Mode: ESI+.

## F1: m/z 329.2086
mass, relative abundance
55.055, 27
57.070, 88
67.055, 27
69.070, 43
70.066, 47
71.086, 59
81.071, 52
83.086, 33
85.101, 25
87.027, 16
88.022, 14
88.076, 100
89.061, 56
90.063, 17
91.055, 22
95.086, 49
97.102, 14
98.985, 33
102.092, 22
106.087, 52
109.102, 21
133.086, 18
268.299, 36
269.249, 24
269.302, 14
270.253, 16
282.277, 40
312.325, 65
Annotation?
Small ions: 133.086 C6H13O3+, 109.102 C8H13+, 106.087 C4H12NO2+, 102.092 C5H12NO+, 95.086 C7H11+, 88.076 C4H10NO+, 85.101 C6H13+, 83.086 C6H11+, 81.071 C6H9+, 71.086 C5H11+, 70.066 C4H8N+, 69.070 C5H9+, 67.055 C5H7+, 57.070 C4H9+, 55.055 C4H7+. Possible markers: 133.086 (polyethylene glycol unit), 70.066 (proline immonium). Formula: undetermined. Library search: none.

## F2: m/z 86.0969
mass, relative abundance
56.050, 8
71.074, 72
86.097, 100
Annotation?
Best ion formula, uncertain: C5H12N+.
Possible structures (probability): n,n,n-trimethylethenaminium, C=C[N+](C)(C)C as [M]+: 0.17; diethyl(methanidylidene)azanium, [CH-]=[N+](CC)CC as [M+H]+: 0.07; N-ethenyl-N-methylethanamine, C=CN(C)CC as [M+H]+: 0.03; other: 0.73
Peak formulas, by exact mass: 86.097: C5H12N+ precursor; 56.050: C3H6N+ (C2H6 lost)

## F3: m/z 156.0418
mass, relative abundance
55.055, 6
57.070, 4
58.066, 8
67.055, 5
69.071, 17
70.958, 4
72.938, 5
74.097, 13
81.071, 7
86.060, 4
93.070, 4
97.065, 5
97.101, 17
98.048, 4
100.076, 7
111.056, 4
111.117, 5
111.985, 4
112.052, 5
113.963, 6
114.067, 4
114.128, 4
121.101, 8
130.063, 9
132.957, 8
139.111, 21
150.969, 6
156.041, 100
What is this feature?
Neutral losses: CO2 to 112.052, H3PO4 to 58.066. Small ions: 58.066 C3H8N+. Formula: undetermined. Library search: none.

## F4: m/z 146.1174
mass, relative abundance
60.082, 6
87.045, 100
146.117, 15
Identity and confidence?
Likely Acetylcholine, CC(=O)OCC[N+](C)(C)C (C7H16NO2, [M]+). Class: Organonitrogen compounds.
Possible structures for C7H16NO2 [M]+ (probability): Acetylcholine, CC(=O)OCC[N+](C)(C)C: 0.71; Deoxycarnitine, C[N+](C)(C)CCCC(=O)O: 0.05; other: 0.24
Peak formulas, by exact mass: 146.117: C7H16NO2+ precursor; 87.045: C4H7O2+ (piece *CCOC(C)=O); 60.082: C3H10N+ protonated trimethylamine

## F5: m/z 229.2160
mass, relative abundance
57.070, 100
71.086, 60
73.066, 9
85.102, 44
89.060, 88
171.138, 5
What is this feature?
Ion C14H29O2+, likely [M+H]+ of C14H28O2; structure open.
Peak formulas, by exact mass: 171.138: C10H19O2+ (C4H10 lost); 85.102: C6H13+ (C8H16O2 lost); 73.066: C4H9O+ (C10H20O lost); 71.086: C5H11+ (C9H18O2 lost); 57.070: C4H9+ (C10H20O2 lost)

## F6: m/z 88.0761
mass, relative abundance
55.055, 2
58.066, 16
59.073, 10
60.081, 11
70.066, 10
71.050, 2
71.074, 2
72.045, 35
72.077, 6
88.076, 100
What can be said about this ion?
Ion C4H10NO+, likely [M+H]+ of C4H9NO; structure open.
Possible structures for C4H9NO [M+H]+ (probability): Dimethylacetamide, CC(=O)N(C)C: 0.32; Isobutyramide, CC(C)C(N)=O: 0.13; Butyramide, CCCC(N)=O: 0.07; 2-methylazetidin-2-ol, CC1(O)CCN1: 0.06; 2-amino-2-methylcyclopropan-1-ol, CC1(N)CC1O: 0.04; other: 0.38
Peak formulas, by exact mass: 88.076: C4H10NO+ precursor; 72.045: C3H6NO+ (CH4 lost); 71.050: C4H7O+ (NH3 lost); 70.066: C4H8N+ (H2O lost); 60.081: C3H10N+ (CO lost); 58.066: C3H8N+ (CH2O lost)

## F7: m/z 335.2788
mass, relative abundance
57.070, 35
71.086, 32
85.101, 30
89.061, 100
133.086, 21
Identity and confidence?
[M+H]+ of C18H38O5; a weak lead is 2-[2-[2-(2-decoxyethoxy)ethoxy]ethoxy]ethanol, CCCCCCCCCCOCCOCCOCCOCCO or something close to it. Class: Organooxygen compounds.
Possible structures for C18H38O5 [M+H]+ (probability): 2-[2-[2-(2-decoxyethoxy)ethoxy]ethoxy]ethanol, CCCCCCCCCCOCCOCCOCCOCCO: 0.70; other: 0.30
Peak formulas, by exact mass: 85.101: C6H13+; 71.086: C5H11+; 57.070: C4H9+

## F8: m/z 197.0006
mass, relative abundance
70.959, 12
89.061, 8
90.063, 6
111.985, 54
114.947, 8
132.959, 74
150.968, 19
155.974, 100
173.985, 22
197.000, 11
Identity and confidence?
Likely inorganic or metal-containing ion.

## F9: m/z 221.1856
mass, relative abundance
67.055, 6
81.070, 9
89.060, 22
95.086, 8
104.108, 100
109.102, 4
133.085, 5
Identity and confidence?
Ranked ion formulas (unconfirmed): C10H25N2O3+ (81% of fragment height). If C10H25N2O3+: fragment formulas: 133.085 C6H13O3+, 109.102 C8H13+, 104.108 C5H14NO+, 95.086 C7H11+, 89.060 C4H9O2+, 81.070 C6H9+, 67.055 C5H7+. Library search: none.

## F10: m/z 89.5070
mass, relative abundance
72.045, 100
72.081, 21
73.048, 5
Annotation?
Formula: undetermined. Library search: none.

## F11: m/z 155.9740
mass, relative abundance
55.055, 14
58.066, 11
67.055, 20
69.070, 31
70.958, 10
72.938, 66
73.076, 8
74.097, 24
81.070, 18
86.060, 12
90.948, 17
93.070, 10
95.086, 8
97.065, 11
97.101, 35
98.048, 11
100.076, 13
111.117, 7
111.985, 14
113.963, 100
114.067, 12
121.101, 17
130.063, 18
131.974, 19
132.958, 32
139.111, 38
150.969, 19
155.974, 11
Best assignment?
Reads as iron adduct ion (FeC4H6NO2+).

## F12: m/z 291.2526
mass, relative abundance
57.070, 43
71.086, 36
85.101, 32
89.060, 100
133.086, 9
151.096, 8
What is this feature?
[M+H]+ of C16H34O4; a weak lead is 2-[2-(2-decoxyethoxy)ethoxy]ethanol, CCCCCCCCCCOCCOCCOCCO or something close to it. Class: Organooxygen compounds.
Possible structures for C16H34O4 [M+H]+ (probability): 2-[2-(2-decoxyethoxy)ethoxy]ethanol, CCCCCCCCCCOCCOCCOCCO: 0.54; 2-[2-(2-decan-2-yloxyethoxy)ethoxy]ethanol, CCCCCCCCC(C)OCCOCCOCCO: 0.04; other: 0.42
Peak formulas, by exact mass: 85.101: C6H13+; 71.086: C5H11+; 57.070: C4H9+

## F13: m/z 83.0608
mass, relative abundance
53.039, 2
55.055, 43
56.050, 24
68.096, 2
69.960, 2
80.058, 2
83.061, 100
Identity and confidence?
Neutral losses: HCN to 56.050. Small ions: 56.050 C3H6N+, 55.055 C4H7+. Formula: undetermined. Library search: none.

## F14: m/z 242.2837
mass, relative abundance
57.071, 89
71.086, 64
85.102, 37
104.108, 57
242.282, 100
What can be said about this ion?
Small ions: 85.102 C6H13+, 71.086 C5H11+, 57.071 C4H9+. Formula: undetermined. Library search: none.

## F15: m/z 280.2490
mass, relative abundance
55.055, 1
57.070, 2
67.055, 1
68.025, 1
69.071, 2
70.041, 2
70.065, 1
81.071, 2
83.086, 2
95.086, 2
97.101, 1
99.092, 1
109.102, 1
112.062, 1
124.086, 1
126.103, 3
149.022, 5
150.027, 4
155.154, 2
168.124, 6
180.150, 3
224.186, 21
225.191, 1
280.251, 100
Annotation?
Ion C15H30N5+, likely [M+H]+ of C15H29N5; structure open.

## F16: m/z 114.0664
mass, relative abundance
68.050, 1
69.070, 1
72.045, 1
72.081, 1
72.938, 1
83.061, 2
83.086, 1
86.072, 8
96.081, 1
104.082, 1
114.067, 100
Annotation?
[M+H]+ of C4H7N3O; best candidate, uncertain: Creatinine, CN1CC(=O)NC1=N. Class: Carboxylic acids and derivatives.
Possible structures (probability): Creatinine, CN1CC(=O)NC1=N as [M+H]+: 0.52; Creatine, CN(CC(=O)O)C(=N)N as [M+H-H2O]+: 0.07; other: 0.41
Peak formulas, by exact mass: 114.067: C4H8N3O+ precursor; 86.072: C3H8N3+ (CO lost); 72.045: C3H6NO+ (CH2N2 lost)

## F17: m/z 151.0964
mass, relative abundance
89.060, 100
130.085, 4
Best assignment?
Likely Triethylene glycol, OCCOCCOCCO (C6H14O4, [M+H]+). Class: Organooxygen compounds.
Possible structures for C6H14O4 [M+H]+ (probability): Triethylene glycol, OCCOCCOCCO: 0.81; other: 0.19
Peak formulas, by exact mass: 89.060: C4H9O2+ (piece *CCOCCO)

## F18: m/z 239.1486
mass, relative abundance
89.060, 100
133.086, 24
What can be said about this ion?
Likely pentaethylene glycol, OCCOCCOCCOCCOCCO (C10H22O6, [M+H]+). Class: Organooxygen compounds.
Possible structures for C10H22O6 [M+H]+ (probability): pentaethylene glycol, OCCOCCOCCOCCOCCO: 0.89; other: 0.11
Peak formulas, by exact mass: 133.086: C6H13O3+ (piece *CCOCCOCCO); 89.060: C4H9O2+ (piece *CCOCCO)

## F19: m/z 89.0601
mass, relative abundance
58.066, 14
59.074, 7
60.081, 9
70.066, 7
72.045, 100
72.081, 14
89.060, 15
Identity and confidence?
Formula: undetermined. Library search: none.

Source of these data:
Species named by the depositors: Rattus norvegicus
MS platform: Thermo Q Exactive HF-X Orbitrap
Method: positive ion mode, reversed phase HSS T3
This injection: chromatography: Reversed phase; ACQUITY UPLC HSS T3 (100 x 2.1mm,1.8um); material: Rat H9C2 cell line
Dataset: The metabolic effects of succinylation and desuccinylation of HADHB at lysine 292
